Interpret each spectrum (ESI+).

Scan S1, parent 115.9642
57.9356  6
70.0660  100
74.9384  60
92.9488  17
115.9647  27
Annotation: Likely nickel adduct ion: NiC2H4NO+. This scan alone may not settle the call. (p = 0.81). tR 5.7 min.

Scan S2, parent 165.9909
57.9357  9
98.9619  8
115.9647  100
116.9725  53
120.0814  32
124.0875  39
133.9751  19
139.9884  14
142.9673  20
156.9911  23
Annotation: Likely inorganic or metal-containing ion. (p = 0.80). tR 5.7 min.

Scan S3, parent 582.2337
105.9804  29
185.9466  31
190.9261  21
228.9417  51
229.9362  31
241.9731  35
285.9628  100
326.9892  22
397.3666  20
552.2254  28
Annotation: Mass differences fit CH2O to 552.2254. No confident formula. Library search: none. tR 5.7 min.

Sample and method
Organism or sample type: Mus musculus
Instrument: Q Exactive Plus
Preparation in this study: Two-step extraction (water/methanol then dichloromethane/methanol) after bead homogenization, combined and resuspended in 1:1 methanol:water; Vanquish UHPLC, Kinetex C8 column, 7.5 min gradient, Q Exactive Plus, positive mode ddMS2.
Material: lung tissue
Method: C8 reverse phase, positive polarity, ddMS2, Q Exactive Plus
Health: healthy
Treatment: uninfected control
Extract: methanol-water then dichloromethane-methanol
Latitude and longitude as deposited: 35.19 N, 97.44 W
Data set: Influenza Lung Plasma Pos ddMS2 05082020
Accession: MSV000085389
